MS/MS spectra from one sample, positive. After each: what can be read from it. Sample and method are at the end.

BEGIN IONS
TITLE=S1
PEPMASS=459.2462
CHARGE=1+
146.9816 36 C2H5NaO4P+
176.9921 1
257.2470 1
313.2732 30 C19H37O3+
415.2212 5 C19H37NaO6P+ (loss of C2H4O)
459.2475 100 C21H41NaO7P+ precursor
END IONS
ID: [M+Na]+ of C21H41O7P; a weak lead is C=COP(=O)(O)OCC(O)COC(=O)CCCCCCCCCCCCCCC or something close to it. Likely class: Glycerophospholipids. Retention time: 456 s.
Candidates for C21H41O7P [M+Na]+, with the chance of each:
C=COP(=O)(O)OCC(O)COC(=O)CCCCCCCCCCCCCCC: 25%
CCCCCCCCCCCCCCCC(=O)OCC(O)COP1(=O)OCCO1 (in silico): 10%
other: 65%

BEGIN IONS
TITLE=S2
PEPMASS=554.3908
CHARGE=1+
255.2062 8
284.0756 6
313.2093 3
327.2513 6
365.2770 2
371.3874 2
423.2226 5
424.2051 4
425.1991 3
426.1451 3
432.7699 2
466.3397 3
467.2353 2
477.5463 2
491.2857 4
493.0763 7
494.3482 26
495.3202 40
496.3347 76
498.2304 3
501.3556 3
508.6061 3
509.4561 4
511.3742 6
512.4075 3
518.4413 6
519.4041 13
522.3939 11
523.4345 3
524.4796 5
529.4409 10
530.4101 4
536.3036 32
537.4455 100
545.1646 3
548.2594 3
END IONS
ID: Best ion formula, uncertain: C26H57N3O7P+. A better scan would help confirm this. Retention time: 463 s.

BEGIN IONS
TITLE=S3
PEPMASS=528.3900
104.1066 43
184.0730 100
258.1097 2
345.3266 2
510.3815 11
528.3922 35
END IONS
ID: Neutral losses: H2O to 510.3815. Small ions: 104.1066 C5H14NO+. Retention time: 465 s.

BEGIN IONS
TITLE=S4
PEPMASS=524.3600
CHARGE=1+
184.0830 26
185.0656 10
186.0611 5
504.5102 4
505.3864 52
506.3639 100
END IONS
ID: Best ion formula, uncertain: C26H53NO7P+. What was isolated is the M+2 isotope of that ion. Retention time: 467 s.

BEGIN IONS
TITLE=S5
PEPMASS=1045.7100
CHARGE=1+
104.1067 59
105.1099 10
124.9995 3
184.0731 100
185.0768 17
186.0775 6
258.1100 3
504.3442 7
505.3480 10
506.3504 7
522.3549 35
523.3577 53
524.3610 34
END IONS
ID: Best ion formula, uncertain: C52H105N2O14P2+. What was isolated is the M+2 isotope of that ion. Retention time: 470 s.

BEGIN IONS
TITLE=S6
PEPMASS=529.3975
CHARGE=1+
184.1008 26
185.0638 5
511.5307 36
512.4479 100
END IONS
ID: Best ion formula, uncertain: C32H53N2O4+. A better scan would help confirm this. Much of the strong signal is not assigned to this ion. Retention time: 472 s.

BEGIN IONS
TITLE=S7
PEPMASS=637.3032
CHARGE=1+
337.0232 6 C11H15O8P2+
393.0858 16 C15H23O8P2+
469.1176 4 C21H27O8P2+
525.1798 38 C25H35O8P2+
581.2418 100 C29H43O8P2+ (loss of C4H8)
637.3049 13 C33H51O8P2+ precursor
END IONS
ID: Best ion formula, uncertain: C33H51O8P2+. This ion alone may not settle the call. Retention time: 475 s.

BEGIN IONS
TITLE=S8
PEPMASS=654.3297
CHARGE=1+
96.9629 2
181.0256 4 C5H10O5P+
184.0730 40 C5H15NO4P+
230.0896 3
232.9608 2
283.1077 5 C14H20O4P+
313.1187 8 C15H22O5P+
318.8014 3
369.1814 45 C19H30O5P+
393.0865 7 C15H23O8P2+
413.0267 4
464.3981 3
469.0864 4
474.1435 2
525.1811 23 C25H35O8P2+
542.2074 14 C25H38NO8P2+
581.2413 100 C29H43O8P2+ (loss of C4H11N)
598.2677 50 C29H46NO8P2+ (loss of C4H8)
637.3043 53 C33H51O8P2+ (loss of NH3)
654.3303 49 C33H54NO8P2+ precursor
END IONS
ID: Best ion formula, uncertain: C33H54NO8P2+. A better scan would help confirm this. Retention time: 476 s.

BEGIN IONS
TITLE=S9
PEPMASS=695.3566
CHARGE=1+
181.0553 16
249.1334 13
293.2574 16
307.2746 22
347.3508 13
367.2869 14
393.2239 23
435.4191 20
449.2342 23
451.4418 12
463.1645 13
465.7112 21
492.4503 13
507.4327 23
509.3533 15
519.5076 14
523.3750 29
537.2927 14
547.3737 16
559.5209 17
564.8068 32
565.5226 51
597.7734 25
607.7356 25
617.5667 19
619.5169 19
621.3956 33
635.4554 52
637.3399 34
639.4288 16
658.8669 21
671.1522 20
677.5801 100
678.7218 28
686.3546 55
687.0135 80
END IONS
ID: Best ion formula, uncertain: C35H57N2O8P2+. This ion alone may not settle the call. Retention time: 477 s.

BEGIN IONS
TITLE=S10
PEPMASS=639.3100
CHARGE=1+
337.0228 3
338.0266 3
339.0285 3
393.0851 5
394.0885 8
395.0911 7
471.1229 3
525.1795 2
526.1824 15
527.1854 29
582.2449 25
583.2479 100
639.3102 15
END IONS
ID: Neutral losses: C4H8 to 583.2479. Tentative formulas, best first: C31H47N2O12+ (67% of fragment height). Retention time: 477 s.

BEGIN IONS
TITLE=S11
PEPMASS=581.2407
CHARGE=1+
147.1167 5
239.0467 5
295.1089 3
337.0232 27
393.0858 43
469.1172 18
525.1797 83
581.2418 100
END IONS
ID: Neutral losses: C4H8 to 525.1797. Small ions: 147.1167 C11H15+. Tentative formulas, best first: C29H43O8P2+ (100% of fragment height). Retention time: 479 s.

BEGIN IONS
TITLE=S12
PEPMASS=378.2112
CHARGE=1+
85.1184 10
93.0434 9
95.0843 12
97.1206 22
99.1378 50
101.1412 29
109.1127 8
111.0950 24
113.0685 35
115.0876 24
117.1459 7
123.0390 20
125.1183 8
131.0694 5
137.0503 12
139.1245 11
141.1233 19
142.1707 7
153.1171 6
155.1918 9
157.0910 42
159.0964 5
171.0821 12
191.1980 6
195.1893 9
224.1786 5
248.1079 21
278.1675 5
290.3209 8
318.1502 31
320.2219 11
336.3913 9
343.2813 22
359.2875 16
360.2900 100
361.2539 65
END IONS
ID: Best ion formula, uncertain: C17H32NO8+. A better scan would help confirm this. Retention time: 486 s.

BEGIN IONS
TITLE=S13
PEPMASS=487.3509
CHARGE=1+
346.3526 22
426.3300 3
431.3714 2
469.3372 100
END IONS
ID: Best ion formula, uncertain: C29H47N2O4+. A better scan would help confirm this. Retention time: 488 s.

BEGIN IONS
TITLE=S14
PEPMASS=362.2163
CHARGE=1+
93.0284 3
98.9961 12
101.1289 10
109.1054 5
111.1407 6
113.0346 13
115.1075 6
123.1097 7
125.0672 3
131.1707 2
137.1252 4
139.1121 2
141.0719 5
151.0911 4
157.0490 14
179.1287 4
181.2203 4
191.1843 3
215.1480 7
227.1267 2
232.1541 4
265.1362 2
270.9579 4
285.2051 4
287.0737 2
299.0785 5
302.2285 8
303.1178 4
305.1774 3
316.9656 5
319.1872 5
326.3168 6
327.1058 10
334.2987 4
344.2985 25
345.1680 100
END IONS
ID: The ion is C17H32NO7+. A better scan would help confirm this. Retention time: 491 s.

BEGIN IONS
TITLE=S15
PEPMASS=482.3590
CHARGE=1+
104.1066 100 C5H14NO+
124.9996 4 C2H6O4P+
184.0730 21 C5H15NO4P+
482.3592 63 C24H53NO6P+ precursor
END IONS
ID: Likely the lipid LPC O-16:0 (C24H52NO6P, [M+H]+). Retention time: 496 s.

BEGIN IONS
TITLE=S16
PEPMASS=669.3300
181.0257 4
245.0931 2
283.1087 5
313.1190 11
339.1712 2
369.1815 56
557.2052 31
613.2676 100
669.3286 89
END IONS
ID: Neutral losses: C4H8 to 613.2676. Tentative formulas, best first: C41H46N2NaO5+ (100% of fragment height). Retention time: 505 s.

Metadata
Source: Homo sapiens
MS platform: LTQ Velos ETD
Method: LC-MS/MS lipidomics, positive mode
Material: blood plasma
Dataset: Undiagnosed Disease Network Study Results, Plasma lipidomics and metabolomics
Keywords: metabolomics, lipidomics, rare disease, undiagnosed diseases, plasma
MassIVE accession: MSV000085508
